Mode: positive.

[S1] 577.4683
strong (>30%): 339.3260 [C22H43O2+]
medium (5-30%): 575.3796 559.4688 340.3281 227.2024 175.1349 117.0924 86.0586
weak (<5%): 577.4631 291.2139 160.1232 144.1050 117.0564 102.0843
Annotation: Tentative composition C32H65O8+. A better scan would help confirm this. (p = 0.81). tR 518 s.
Structure candidates for C32H64O8 [M+H]+, most likely first: CCCCCCCCCCCCCCCCCC(=O)OCCCCOCCOCCOCCOCCOCCO (10%); CCCCCCCCC=CCCCCCCCCOCCOCCOCCOCCOCCOCCOCCO (3%); not listed (87%)

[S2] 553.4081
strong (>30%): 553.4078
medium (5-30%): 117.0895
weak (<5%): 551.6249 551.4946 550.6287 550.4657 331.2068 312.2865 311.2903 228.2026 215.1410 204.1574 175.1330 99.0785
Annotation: Tentative composition C30H58NaO7+. Another ion of the same compound would help confirm this. tR 525 s.

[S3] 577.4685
strong (>30%): 339.3262 [C22H43O2+]
medium (5-30%): 340.3312 233.1800 86.0598
weak (<5%): 577.4753 575.3899 341.3393 227.2028 177.1112 175.1298 133.0864 117.0903 [C6H13O2+] 117.0516 89.0602
Annotation: Likely formula C32H64O8 ([M+H]+, ion C32H65O8+). (p = 0.88). tR 519 s.
Structure candidates for C32H64O8 [M+H]+, most likely first: CCCCCCCCCCCCCCCCCC(=O)OCCCCOCCOCCOCCOCCOCCO (11%); CCCCCCCCCCCCCCCCCCCC(=O)OCCOCCOCCOCCOCCOCCO (in silico) (10%); not listed (79%)

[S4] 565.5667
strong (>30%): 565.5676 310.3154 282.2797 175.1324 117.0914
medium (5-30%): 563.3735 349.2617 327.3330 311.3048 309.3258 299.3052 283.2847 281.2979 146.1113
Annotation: [M+H]+ of C36H72N2O2; probably N-[2-(hexadecanoylamino)ethyl]octadecanamide, CCCCCCCCCCCCCCCCCC(=O)NCCNC(=O)CCCCCCCCCCCCCCC or a near isomer. tR 536 s.

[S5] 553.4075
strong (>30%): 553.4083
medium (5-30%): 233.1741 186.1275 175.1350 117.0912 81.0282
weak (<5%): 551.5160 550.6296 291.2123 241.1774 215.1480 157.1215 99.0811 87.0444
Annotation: Composition C30H58NaO7+; not identified further. Another ion of the same compound would help confirm this. tR 527 s.

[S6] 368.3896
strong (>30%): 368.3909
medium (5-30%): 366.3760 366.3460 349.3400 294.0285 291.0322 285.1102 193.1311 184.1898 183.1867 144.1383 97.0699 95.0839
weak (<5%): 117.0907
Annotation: Tentative composition C24H50NO+. A better scan would help confirm this. tR 535 s.

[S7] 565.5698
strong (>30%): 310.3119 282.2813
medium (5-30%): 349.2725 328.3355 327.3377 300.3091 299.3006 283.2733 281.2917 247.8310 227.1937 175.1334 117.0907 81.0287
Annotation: Composition C36H73N2O2+; not identified further. A better scan would help confirm this. tR 535 s.

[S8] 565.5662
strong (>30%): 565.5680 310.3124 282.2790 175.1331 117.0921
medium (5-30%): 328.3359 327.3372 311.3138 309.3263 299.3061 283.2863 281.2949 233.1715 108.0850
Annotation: Composition C36H73N2O2+; not identified further. tR 537 s.

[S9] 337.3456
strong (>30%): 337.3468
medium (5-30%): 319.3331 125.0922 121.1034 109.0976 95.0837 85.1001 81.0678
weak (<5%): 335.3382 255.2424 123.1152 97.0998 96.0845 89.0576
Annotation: Composition C23H45O+; not identified further. A better scan would help confirm this. tR 520 s.

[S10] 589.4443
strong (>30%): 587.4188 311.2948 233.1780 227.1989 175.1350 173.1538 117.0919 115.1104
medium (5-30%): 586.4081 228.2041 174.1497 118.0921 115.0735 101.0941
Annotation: Tentative composition C36H61O6+. A better scan would help confirm this. tR 517 s.

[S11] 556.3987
strong (>30%): 186.1231 175.1326 [C9H19O3+] 117.0907 [C6H13O2+]
medium (5-30%): 554.4203 487.3283 244.1695 [C16H22NO+] 233.1751 [C12H25O4+] 227.2036 215.1425 [C15H19O+] 159.1402 124.0871 115.0741 89.0598 81.0311
Annotation: Tentative composition C34H54NO5+. A better scan would help confirm this. (p = 0.79). tR 531 s.

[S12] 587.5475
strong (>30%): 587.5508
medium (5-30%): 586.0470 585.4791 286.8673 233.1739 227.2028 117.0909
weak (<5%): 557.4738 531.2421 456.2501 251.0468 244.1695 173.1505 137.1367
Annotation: Tentative composition C36H72N2NaO2+. Another ion of the same compound would help confirm this. tR 542 s.

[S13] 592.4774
strong (>30%): 592.4782 [C32H66NO8+ (precursor)] 311.2958 [C20H39O2+] 227.2018 [C14H27O2+] 199.1698 [C12H23O2+] 175.1324 [C9H19O3+] 117.0908 [C6H13O2+]
medium (5-30%): 310.3124 255.2295 233.1782 [C15H23NO+•] 228.2026 200.1735 176.1354 115.1104 86.0575
Annotation: Tentative composition C32H66NO8+. A better scan would help confirm this. (p = 0.81). tR 522 s.

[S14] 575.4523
strong (>30%): 227.2016 [C14H27O2+] 199.1688 [C12H23O2+]
medium (5-30%): 573.3723 557.4495 311.2953 [C20H39O2+] 228.2052 200.1708 171.1383 [C10H19O2+] 117.0903 [C6H13O2+] 86.0601
weak (<5%): 175.1365 160.1175 115.0760 [C6H11O2+] 89.0570
Annotation: [M+H]+ of C32H62O8; a weak lead is CCCCCCCCCCCC(=O)OCCOCCOCCOCCOCCOC(=O)CCCCCCCCC or something close to it. (p = 0.67). tR 521 s.
Structure candidates for C32H62O8 [M+H]+, most likely first: CCCCCCCCCCCC(=O)OCCOCCOCCOCCOCCOC(=O)CCCCCCCCC (67%); not listed (33%)

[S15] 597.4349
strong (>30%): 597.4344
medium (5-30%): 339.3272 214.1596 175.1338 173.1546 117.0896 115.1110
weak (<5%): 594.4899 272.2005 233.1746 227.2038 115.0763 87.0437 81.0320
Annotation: Tentative composition C32H62NaO8+. Another ion of the same compound would help confirm this. tR 520 s.

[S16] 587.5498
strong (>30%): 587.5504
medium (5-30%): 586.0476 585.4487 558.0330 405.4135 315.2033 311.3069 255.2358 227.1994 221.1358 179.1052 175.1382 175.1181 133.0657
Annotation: Tentative composition C36H72N2NaO2+. Another ion of the same compound would help confirm this. tR 542 s.

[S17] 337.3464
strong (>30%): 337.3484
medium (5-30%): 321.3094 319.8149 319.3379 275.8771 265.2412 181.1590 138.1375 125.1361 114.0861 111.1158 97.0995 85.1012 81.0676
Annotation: Tentative composition C23H45O+. tR 521 s.

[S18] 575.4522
strong (>30%): 255.2335 227.1994 [C14H27O2+] 199.1696 [C12H23O2+] 171.1376 [C10H19O2+]
medium (5-30%): 573.3539 572.4200 571.9099 256.2338 233.1754 [C12H25O4+] 228.2037 200.1758 172.1415
weak (<5%): 311.2926 [C20H39O2+] 86.0581
Annotation: [M+H]+ of C32H62O8; a weak lead is CCCCCCCCCCCC(=O)OCCOCCOCCOCCOCCOC(=O)CCCCCCCCC or something close to it. Class: Glycerolipids. (p = 0.68). tR 523 s.
Structure candidates for C32H62O8 [M+H]+, most likely first: CCCCCCCCCCCC(=O)OCCOCCOCCOCCOCCOC(=O)CCCCCCCCC (68%); not listed (32%)

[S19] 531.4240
strong (>30%): 227.2004 [C14H27O2+] 200.1738 199.1685 [C12H23O2+]
medium (5-30%): 528.4967 349.2574 [C18H37O6+] 332.3399 311.3006 175.1316 173.1491 118.0908 117.0882 115.0727 108.0851 87.0451
Annotation: Composition C30H59O7+; not identified further. A better scan would help confirm this. (p = 0.94). tR 526 s.

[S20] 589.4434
strong (>30%): 175.1320 [C9H19O3+] 173.1543 [C10H21O2+] 117.0899 [C6H13O2+] 115.1125 [C7H15O+]
medium (5-30%): 587.4061 586.0421 339.3227 311.3007 310.3107 233.1773 231.1939 [C13H27O3+] 137.1086 99.0793 87.0444 [C4H7O2+]
Annotation: Tentative composition C36H61O6+. A better scan would help confirm this. (p = 0.76). tR 518 s.

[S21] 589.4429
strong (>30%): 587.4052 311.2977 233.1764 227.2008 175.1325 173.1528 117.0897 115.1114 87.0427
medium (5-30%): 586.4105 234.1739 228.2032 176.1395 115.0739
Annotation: Tentative composition C36H61O6+. A better scan would help confirm this. tR 516 s.

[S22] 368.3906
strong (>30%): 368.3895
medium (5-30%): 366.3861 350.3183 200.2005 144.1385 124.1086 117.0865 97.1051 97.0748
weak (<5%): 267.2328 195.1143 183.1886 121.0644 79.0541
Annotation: Composition C24H50NO+; not identified further. A better scan would help confirm this. tR 534 s.

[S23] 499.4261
strong (>30%): 499.4265 [C32H55N2O2+ (precursor)] 160.0761 [C10H10NO+]
medium (5-30%): 177.1026 [C10H13N2O+] 161.0796
weak (<5%): 497.3867 482.4074 457.0846 132.0796 98.9835
Annotation: [M+H]+ of C32H54N2O2; a weak lead is N-behenoyl-5-hydroxytryptamide, CCCCCCCCCCCCCCCCCCCCCC(=O)NCCc1c[nH]c2ccc(O)cc12 or something close to it. A better scan would help confirm this. (p = 0.69). tR 516 s.
Structure candidates for C32H54N2O2 [M+H]+, most likely first: N-behenoyl-5-hydroxytryptamide, CCCCCCCCCCCCCCCCCCCCCC(=O)NCCc1c[nH]c2ccc(O)cc12 (39%); not listed (61%)

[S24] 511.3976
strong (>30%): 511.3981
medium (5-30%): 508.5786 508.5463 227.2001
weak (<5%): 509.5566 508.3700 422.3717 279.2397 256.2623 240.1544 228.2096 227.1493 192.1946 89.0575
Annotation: Tentative composition C28H56NaO6+. A better scan would help confirm this. tR 521 s.

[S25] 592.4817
strong (>30%): 592.4785 [C32H66NO8+ (precursor)] 311.3017 255.2323 [C16H31O2+] 233.1738 [C12H25O4+] 227.2017 [C14H27O2+] 171.1387 [C10H19O2+] 117.0911 [C6H13O2+] 117.0556
medium (5-30%): 310.3108 [C20H40NO+] 256.2391 199.1701 [C12H23O2+] 173.1551 118.0947 81.0309
Annotation: Tentative composition C32H66NO8+. A better scan would help confirm this. (p = 0.69). tR 524 s.

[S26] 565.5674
strong (>30%): 565.5670 [C36H73N2O2+ (precursor)] 310.3109 [C20H40NO+] 282.2794 [C18H36NO+]
medium (5-30%): 327.3388 [C20H43N2O+] 311.3129 309.3248 [C20H41N2+] 299.3064 [C18H39N2O+] 283.2830 281.2951 [C18H37N2+] 175.1333 117.0908 [C6H13O2+]
weak (<5%): 328.3415 300.3051 233.1754
Annotation: [M+H]+ of C36H72N2O2; probably N-[2-(hexadecanoylamino)ethyl]octadecanamide, CCCCCCCCCCCCCCCCCC(=O)NCCNC(=O)CCCCCCCCCCCCCCC or a near isomer. (p = 0.72). tR 542 s.
Structure candidates for C36H72N2O2 [M+H]+, most likely first: N-[2-(hexadecanoylamino)ethyl]octadecanamide, CCCCCCCCCCCCCCCCCC(=O)NCCNC(=O)CCCCCCCCCCCCCCC (72%); not listed (28%)

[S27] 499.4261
strong (>30%): 499.4295 [C32H55N2O2+ (precursor)] 160.0750 [C10H10NO+]
medium (5-30%): 482.3980 [C32H52NO2+] 177.1009 161.0810 132.0782 115.0538 [C9H7+]
weak (<5%): 497.3585 483.3850 335.3429 300.3340 241.1306 133.0794 107.0482
Annotation: [M+H]+ of C32H54N2O2; a weak lead is N-behenoyl-5-hydroxytryptamide, CCCCCCCCCCCCCCCCCCCCCC(=O)NCCc1c[nH]c2ccc(O)cc12 or something close to it. A better scan would help confirm this. (p = 0.69). tR 515 s.
Structure candidates for C32H54N2O2 [M+H]+, most likely first: N-behenoyl-5-hydroxytryptamide, CCCCCCCCCCCCCCCCCCCCCC(=O)NCCc1c[nH]c2ccc(O)cc12 (46%); CCCCCCCCCCCCCCCCCCCCCC(=O)NCCc1c[nH]c2cc(O)ccc12 (in silico) (3%); not listed (51%)

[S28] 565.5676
strong (>30%): 565.5667 [C36H73N2O2+ (precursor)] 310.3108 [C20H40NO+] 282.2801 [C18H36NO+]
medium (5-30%): 327.3354 [C20H43N2O+] 311.3147 309.3268 [C20H41N2+] 299.3054 [C18H39N2O+] 283.2809 281.2947 [C18H37N2+] 175.1324 117.0897
weak (<5%): 300.3084 233.1772 146.1140
Annotation: [M+H]+ of C36H72N2O2; probably N-[2-(hexadecanoylamino)ethyl]octadecanamide, CCCCCCCCCCCCCCCCCC(=O)NCCNC(=O)CCCCCCCCCCCCCCC or a near isomer. (p = 0.72). tR 541 s.
Structure candidates for C36H72N2O2 [M+H]+, most likely first: N-[2-(hexadecanoylamino)ethyl]octadecanamide, CCCCCCCCCCCCCCCCCC(=O)NCCNC(=O)CCCCCCCCCCCCCCC (72%); not listed (28%)

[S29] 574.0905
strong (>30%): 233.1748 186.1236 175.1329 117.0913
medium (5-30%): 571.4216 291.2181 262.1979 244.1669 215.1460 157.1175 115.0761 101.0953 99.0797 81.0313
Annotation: Small ions: 117.0913 C6H13O2+, 115.0761 C6H11O2+. tR 541 s.

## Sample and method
Organism: Homo sapiens
Instrument: maXis
Study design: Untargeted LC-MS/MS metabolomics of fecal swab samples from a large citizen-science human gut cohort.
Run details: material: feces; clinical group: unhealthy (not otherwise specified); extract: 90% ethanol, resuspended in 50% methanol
Project: AmericanGut3K dataset
Keywords: Fecal
